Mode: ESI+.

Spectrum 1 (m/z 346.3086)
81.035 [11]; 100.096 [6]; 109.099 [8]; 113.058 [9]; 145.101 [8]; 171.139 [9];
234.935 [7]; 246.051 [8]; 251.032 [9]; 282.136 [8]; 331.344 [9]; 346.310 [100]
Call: Best ion formula, uncertain: C23H40NO+. This scan alone may not settle the call. Retention time: 8.0 min.

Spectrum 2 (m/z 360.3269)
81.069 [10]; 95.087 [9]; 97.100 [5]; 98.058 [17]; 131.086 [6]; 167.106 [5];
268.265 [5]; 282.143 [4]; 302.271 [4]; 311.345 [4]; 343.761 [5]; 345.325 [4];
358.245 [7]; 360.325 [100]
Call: Fragments with one fitting formula: 131.086 C10H11+, 97.100 C7H13+, 81.069 C6H9+. Formula: undetermined. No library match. Retention time: 8.3 min.

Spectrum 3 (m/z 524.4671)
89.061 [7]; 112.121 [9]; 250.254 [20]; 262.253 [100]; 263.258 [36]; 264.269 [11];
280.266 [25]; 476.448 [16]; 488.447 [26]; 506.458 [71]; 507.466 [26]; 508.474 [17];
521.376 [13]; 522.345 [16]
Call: Likely formula C32H61NO4 ([M+H]+, ion C32H62NO4+). Retention time: 8.7 min.
Peak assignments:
262.253 C18H32N+
264.269 C18H34N+
488.447 C32H58NO2+ (loss of 2 H2O)
506.458 C32H60NO3+ (loss of H2O)

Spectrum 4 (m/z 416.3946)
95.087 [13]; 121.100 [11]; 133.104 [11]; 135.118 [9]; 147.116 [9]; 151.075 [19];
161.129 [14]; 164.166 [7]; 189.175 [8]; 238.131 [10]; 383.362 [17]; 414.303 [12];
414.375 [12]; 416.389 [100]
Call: Fragments with one fitting formula: 147.116 C11H15+, 121.100 C9H13+. Formula: undetermined. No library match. Retention time: 9.6 min.

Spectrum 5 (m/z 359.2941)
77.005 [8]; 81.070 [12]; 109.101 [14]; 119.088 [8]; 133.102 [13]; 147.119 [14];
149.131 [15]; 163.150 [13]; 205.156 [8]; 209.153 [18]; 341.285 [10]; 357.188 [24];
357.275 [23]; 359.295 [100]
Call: The ion is C24H39O2+. Retention time: 9.7 min.

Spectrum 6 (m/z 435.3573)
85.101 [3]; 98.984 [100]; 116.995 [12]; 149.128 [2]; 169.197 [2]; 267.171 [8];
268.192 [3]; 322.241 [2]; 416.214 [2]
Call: Likely formula C24H51O4P ([M+H]+, ion C24H52O4P+). Retention time: 10.5 min.
Ranked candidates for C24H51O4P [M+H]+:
didodecyl hydrogen phosphate, CCCCCCCCCCCCOP(=O)(O)OCCCCCCCCCCCC (0.29)
dodecyl dihexyl phosphate, CCCCCCCCCCCCOP(=O)(OCCCCCC)OCCCCCC (0.10)
Tris(2-ethylhexyl)phosphate, CCCCC(CC)COP(=O)(OCC(CC)CCCC)OCC(CC)CCCC (0.05)
bis(2-butyloctyl) hydrogen phosphate, CCCCCCC(CCCC)COP(=O)(O)OCC(CCCC)CCCCCC (0.04)
trioctyl phosphate, CCCCCCCCOP(=O)(OCCCCCCCC)OCCCCCCCC (0.03)
none of these (0.49)
Peak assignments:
98.984 H4O4P+
267.171 C12H28O4P+ (loss of C12H24)

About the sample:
Sample origin: Homo sapiens
Acquired on: maXis
Study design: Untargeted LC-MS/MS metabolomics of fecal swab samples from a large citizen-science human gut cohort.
Clinical group: unhealthy (not otherwise specified)
Extract: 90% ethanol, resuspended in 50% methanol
Material: feces
Title: AmericanGut3K dataset
